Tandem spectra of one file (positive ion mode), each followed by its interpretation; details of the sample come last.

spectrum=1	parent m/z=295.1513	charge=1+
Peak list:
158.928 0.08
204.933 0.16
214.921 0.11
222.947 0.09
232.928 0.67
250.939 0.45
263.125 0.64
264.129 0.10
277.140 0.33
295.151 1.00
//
C14H24NaO5+; most likely C14H24O5 as [M+Na]+. No structure assigned. It comes off at 4.5 min.

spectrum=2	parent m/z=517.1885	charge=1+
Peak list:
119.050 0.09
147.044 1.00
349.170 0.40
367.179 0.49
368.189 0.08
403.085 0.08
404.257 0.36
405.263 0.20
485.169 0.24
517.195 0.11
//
Ion formula probably C30H29O8+. This scan alone may not settle the call. Much of the strong signal is not assigned to this ion. It comes off at 4.3 min.

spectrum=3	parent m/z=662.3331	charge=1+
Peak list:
83.086 0.36 C6H11+
140.068 0.29
162.024 0.28 C8H6N2S+•
179.051 0.26 C8H9N3S+•
233.063 0.24
348.205 0.23 C19H28N2O4+•
380.225 0.31 C21H34NO3S+
483.252 0.37
515.279 1.00 C25H43N2O7S+
516.284 0.27
//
Ion formula probably C30H52N3O11S+. This scan alone may not settle the call. It comes off at 4.2 min.

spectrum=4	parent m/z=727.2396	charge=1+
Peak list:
119.049 0.10 C8H7O+
147.044 1.00 C9H7O2+
148.047 0.12
167.070 0.19 C9H11O3+
181.052 0.08
245.081 0.88 C14H13O4+
246.084 0.14
339.129 0.08 C13H23O10+
367.117 0.15 C21H19O6+
399.144 0.16 C22H23O7+
//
C40H39O13+; most likely C40H38O13 as [M+H]+. No structure assigned. It comes off at 4.3 min.
Ranked candidates for C40H38O13 [M+H]+: COc1cc(C2OC(c3cc(OC)c(O)c(OC)c3)C(COC(=O)C=Cc3ccc(O)cc3)C2COC(=O)C=Cc2ccc(O)cc2)cc(C=O)c1O 10%; none of these 90%

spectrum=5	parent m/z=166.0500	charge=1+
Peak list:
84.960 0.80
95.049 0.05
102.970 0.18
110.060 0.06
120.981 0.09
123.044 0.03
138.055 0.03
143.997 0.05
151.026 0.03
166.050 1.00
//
Reads as calcium adduct ion (CaC2H12N3O3+). It comes off at 4.3 min.

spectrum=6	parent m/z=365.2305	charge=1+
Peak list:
81.071 0.01 C6H9+
90.977 0.01
97.102 0.01 C7H13+
107.086 0.01 C8H11+
109.102 0.01 C8H13+
125.097 0.01
293.210 0.03
365.230 1.00 C19H34NaO5+ precursor
//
Ion formula probably C19H34NaO5+. Another ion of the same compound would help confirm this. It comes off at 4.3 min.

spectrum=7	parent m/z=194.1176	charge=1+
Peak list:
107.049 0.04 C7H7O+ loss of C4H9NO
113.964 0.11
131.974 0.07
135.044 0.56 C8H7O2+ loss of C3H9N
136.048 0.06
140.071 0.05 C7H10NO2+ loss of C4H6
150.055 0.43 C8H8NO2+ loss of C3H8
166.050 0.04
178.050 0.68
194.118 1.00 C11H16NO2+ precursor
//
C11H16NO2+; most likely C11H15NO2 as [M+H]+. No structure assigned. It comes off at 4.4 min.

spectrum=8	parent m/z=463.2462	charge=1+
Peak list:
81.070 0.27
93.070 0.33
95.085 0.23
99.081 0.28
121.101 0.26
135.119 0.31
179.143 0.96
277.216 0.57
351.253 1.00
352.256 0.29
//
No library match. No formula scored well. Low-mass fragments fit 121.101 C9H13+, 95.085 C7H11+, 93.070 C7H9+, 81.070 C6H9+. It comes off at 4.5 min.

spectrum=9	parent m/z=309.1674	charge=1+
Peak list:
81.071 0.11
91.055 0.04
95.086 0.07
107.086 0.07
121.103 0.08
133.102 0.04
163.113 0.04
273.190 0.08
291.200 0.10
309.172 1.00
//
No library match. No formula scored well. Mass differences fit HCl to 273.190. Low-mass fragments fit 107.086 C8H11+, 95.086 C7H11+, 91.055 C7H7+. It comes off at 4.3 min.

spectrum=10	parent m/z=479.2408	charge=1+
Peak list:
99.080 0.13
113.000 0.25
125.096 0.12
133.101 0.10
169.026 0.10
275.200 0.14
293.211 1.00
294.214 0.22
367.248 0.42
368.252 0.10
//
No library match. No formula scored well. Low-mass fragments fit 133.101 C10H13+. It comes off at 4.4 min.

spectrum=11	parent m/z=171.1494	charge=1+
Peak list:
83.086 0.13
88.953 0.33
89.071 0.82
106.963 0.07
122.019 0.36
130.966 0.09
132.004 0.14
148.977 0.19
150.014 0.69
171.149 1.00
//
Ion formula probably C9H19N2O+. The call may need more than this one scan. It comes off at 4.6 min.

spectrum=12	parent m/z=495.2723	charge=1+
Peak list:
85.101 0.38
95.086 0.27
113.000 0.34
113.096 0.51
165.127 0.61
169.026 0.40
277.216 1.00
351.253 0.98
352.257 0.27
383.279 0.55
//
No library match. No formula scored well. Low-mass fragments fit 95.086 C7H11+, 85.101 C6H13+. It comes off at 4.6 min.

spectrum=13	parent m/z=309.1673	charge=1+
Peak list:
81.070 0.34 C6H9+
97.101 0.13 C7H13+
107.086 0.12 C8H11+
113.060 0.18 C6H9O2+
123.080 0.18 C8H11O+
125.096 0.15 C8H13O+
163.111 0.20 C11H15O+
273.185 0.15
291.195 0.44
309.167 1.00 C15H26NaO5+ precursor
//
C15H26NaO5+; most likely C15H26O5 as [M+Na]+. No structure assigned. This scan alone may not settle the call. It comes off at 4.4 min.

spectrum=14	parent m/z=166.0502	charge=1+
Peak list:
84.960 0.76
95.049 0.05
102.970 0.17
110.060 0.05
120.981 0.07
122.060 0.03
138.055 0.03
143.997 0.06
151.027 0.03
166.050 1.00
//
Reads as calcium adduct ion (CaC2H12N3O3+). It comes off at 4.6 min.

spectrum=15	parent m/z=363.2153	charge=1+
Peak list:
81.071 0.03 C6H9+
90.977 0.10
95.086 0.03 C7H11+
113.001 0.04
123.118 0.03 C9H15+
149.025 0.12
158.967 0.03
169.026 0.26
232.930 0.02
363.214 1.00 C19H32NaO5+ precursor
//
Ion formula probably C19H32NaO5+. This scan alone may not settle the call. It comes off at 4.6 min.
Ranked candidates for C19H32O5 [M+Na]+: CCC(C)COCCOCCOCCOCCOc1ccccc1 11%; none of these 89%

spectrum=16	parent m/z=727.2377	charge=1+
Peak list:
119.049 0.10 C8H7O+
147.044 1.00 C9H7O2+
148.050 0.08
167.073 0.17
181.049 0.08 C9H9O4+
245.081 0.89 C14H13O4+
246.085 0.14
339.122 0.08 C20H19O5+
367.117 0.14 C21H19O6+
399.143 0.18 C22H23O7+
//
C40H39O13+; most likely C40H38O13 as [M+H]+. No structure assigned. It comes off at 4.4 min.
Ranked candidates for C40H38O13 [M+H]+: COc1cc(C2OC(c3cc(OC)c(O)c(OC)c3)C(COC(=O)C=Cc3ccc(O)cc3)C2COC(=O)C=Cc2ccc(O)cc2)cc(C=O)c1O 10%; none of these 90%

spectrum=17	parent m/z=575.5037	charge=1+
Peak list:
81.070 0.65 C6H9+
83.086 0.29 C6H11+
95.086 0.83 C7H11+
97.102 0.12 C7H13+
109.101 0.44 C8H13+
123.118 0.27
299.059 0.28
413.095 0.25
507.218 0.14
575.504 1.00 C37H67O4+ precursor
//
Ion formula probably C37H67O4+. The call may need more than this one scan. It comes off at 4.5 min.

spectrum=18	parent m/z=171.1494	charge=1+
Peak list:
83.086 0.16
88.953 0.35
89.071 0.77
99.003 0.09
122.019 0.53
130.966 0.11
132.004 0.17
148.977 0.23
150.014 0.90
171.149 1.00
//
Ion formula probably C9H19N2O+. The call may need more than this one scan. Much of the strong signal is not assigned to this ion. It comes off at 4.3 min.

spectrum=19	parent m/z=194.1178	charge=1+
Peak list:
113.964 0.11
131.974 0.06
135.044 0.55 C8H7O2+ loss of C3H9N
136.048 0.05
141.056 0.05
150.054 0.44 C8H8NO2+ loss of C3H8
161.059 0.06
166.050 0.05
178.050 0.65
194.118 1.00 C11H16NO2+ precursor
//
Ion formula C11H16NO2+; adduct and structure open. It comes off at 4.3 min.

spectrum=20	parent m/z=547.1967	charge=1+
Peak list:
119.049 0.13 C8H7O+
147.044 1.00 C9H7O2+
148.047 0.11
167.070 0.08 C9H11O3+
229.086 0.06 C14H13O3+
231.101 0.06 C14H15O3+
351.123 0.07 C21H19O5+
368.126 0.06
383.149 0.31 C22H23O6+
384.152 0.09
//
C31H31O9+; most likely C31H30O9 as [M+H]+. No structure assigned. It comes off at 4.4 min.

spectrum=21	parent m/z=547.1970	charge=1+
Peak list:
107.049 0.08 C7H7O+
119.049 0.09 C8H7O+
147.044 1.00 C9H7O2+
148.047 0.09
231.101 0.06 C14H15O3+
291.102 0.06 C19H15O3+
351.121 0.06 C21H19O5+
368.128 0.06
383.149 0.36 C22H23O6+
384.153 0.11
//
C31H31O9+; most likely C31H30O9 as [M+H]+. No structure assigned. It comes off at 4.5 min.

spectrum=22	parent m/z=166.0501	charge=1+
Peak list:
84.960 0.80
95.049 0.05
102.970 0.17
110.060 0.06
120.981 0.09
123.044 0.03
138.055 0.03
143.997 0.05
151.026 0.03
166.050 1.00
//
Reads as calcium adduct ion (CaC2H12N3O3+). It comes off at 4.5 min.

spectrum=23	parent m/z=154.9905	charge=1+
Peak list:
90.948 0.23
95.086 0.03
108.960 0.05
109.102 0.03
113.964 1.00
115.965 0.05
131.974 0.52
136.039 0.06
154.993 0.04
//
Likely inorganic or metal-containing ion. It comes off at 4.6 min.

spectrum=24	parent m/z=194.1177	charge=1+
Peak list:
113.964 0.10
122.060 0.04 C7H8NO+ loss of C4H8O
131.974 0.05
135.044 0.55 C8H7O2+ loss of C3H9N
136.048 0.06
140.071 0.05 C7H10NO2+ loss of C4H6
150.055 0.51 C8H8NO2+ loss of C3H8
166.050 0.04
178.050 0.68
194.118 1.00 C11H16NO2+ precursor
//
Ion formula C11H16NO2+; adduct and structure open. It comes off at 4.5 min.

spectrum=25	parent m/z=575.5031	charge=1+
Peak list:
81.070 0.97 C6H9+
93.070 0.39 C7H9+
95.086 1.00 C7H11+
97.102 0.29 C7H13+
98.985 0.30
109.101 0.60 C8H13+
121.103 0.30
155.011 0.71
261.225 0.36
575.503 0.75 C37H67O4+ precursor
//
Ion formula probably C37H67O4+. The call may need more than this one scan. It comes off at 4.6 min.

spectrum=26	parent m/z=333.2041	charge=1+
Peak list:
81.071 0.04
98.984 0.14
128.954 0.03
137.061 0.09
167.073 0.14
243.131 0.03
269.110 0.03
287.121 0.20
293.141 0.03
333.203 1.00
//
Ion formula probably C18H30NaO4+. This scan alone may not settle the call. It comes off at 4.6 min.

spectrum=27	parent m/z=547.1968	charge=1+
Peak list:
119.049 0.12 C8H7O+
147.044 1.00 C9H7O2+
148.047 0.12
167.070 0.11 C9H11O3+
229.086 0.07 C14H13O3+
231.101 0.08 C14H15O3+
351.123 0.07 C21H19O5+
368.126 0.07
383.149 0.41 C22H23O6+
384.153 0.12
//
C31H31O9+; most likely C31H30O9 as [M+H]+. No structure assigned. It comes off at 4.6 min.

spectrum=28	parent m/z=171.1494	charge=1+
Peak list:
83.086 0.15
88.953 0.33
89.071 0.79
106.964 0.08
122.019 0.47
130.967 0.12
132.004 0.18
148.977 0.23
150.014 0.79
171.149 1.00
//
Ion formula probably C9H19N2O+. The call may need more than this one scan. Much of the strong signal is not assigned to this ion. It comes off at 4.5 min.

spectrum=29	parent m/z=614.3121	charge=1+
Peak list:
81.071 0.08 C6H9+
147.046 0.22
168.086 0.17 C5H14NO5+
270.105 0.09 C15H16N3S+
296.172 0.38 C15H24N2O4+•
398.193 0.26 C18H28N3O7+
399.200 0.15
467.257 1.00 C24H39N2O5S+
468.260 0.40
469.277 0.26 C25H41O8+
//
Ion formula probably C29H48N3O9S+. Another ion of the same compound would help confirm this. It comes off at 4.4 min.

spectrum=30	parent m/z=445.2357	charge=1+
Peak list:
113.000 0.48 CH6O4P+
133.101 0.18 C10H13+
135.117 0.18 C10H15+
147.117 0.20 C11H15+
161.132 0.26 C12H17+
175.148 0.20 C13H19+
241.195 0.52 C18H25+
259.205 0.45 C18H27O+
333.242 1.00 C21H33O3+
334.245 0.25
//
C22H38O7P+; most likely C22H37O7P as [M+H]+. No structure assigned. It comes off at 4.2 min.
Ranked candidates for C22H37O7P [M+H]+: CCC=CCC=CCC=CCC=CCCCCC(=O)OCC(O)COP(=O)(O)OC (in silico) 8%; CCC=CCC=CCC=CCC=CCCCCC(=O)OC(CO)COP(=O)(O)OC (in silico) 3%; none of these 89%

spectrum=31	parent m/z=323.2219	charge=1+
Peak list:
81.070 0.19 C6H9+
97.101 0.18 C7H13+
111.044 1.00 C6H7O2+
125.098 0.20
137.096 0.71 C9H13O+
165.093 0.12
273.185 0.28 C18H25O2+ loss of CH6O2
291.195 0.33 C18H27O3+ loss of CH4O
292.199 0.12
323.222 0.19 C19H31O4+ precursor
//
A weak lead: FA 18:4;O2 methyl ester, C19H30O4, [M+H]+. It comes off at 4.4 min.

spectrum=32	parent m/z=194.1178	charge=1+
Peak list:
107.049 0.04 C7H7O+ loss of C4H9NO
113.964 0.10
122.060 0.04 C7H8NO+ loss of C4H8O
131.974 0.06
135.044 0.57 C8H7O2+ loss of C3H9N
136.047 0.05
140.071 0.05 C7H10NO2+ loss of C4H6
150.055 0.51 C8H8NO2+ loss of C3H8
178.050 0.72
194.118 1.00 C11H16NO2+ precursor
//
C11H16NO2+; most likely C11H15NO2 as [M+H]+. No structure assigned. It comes off at 4.6 min.

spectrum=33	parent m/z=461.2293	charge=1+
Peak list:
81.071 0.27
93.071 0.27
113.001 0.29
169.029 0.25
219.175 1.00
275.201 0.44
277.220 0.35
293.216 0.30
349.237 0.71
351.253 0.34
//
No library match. No formula scored well. Low-mass fragments fit 93.071 C7H9+, 81.071 C6H9+. It comes off at 4.3 min.

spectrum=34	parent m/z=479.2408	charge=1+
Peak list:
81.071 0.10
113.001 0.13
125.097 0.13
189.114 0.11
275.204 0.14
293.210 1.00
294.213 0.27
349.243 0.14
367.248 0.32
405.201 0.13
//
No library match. No formula scored well. Low-mass fragments fit 81.071 C6H9+. It comes off at 4.3 min.

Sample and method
Organism or sample type: Zea mays with Bacillus subtilis
MS platform: Q-Exactive
Preparation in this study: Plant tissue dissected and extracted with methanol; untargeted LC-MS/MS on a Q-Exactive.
This injection: material: corn plant tissue; treatment: Bacillus subtilis inoculation; extract: methanol
Data set: Corn-Bacillus Interaction V
Tags: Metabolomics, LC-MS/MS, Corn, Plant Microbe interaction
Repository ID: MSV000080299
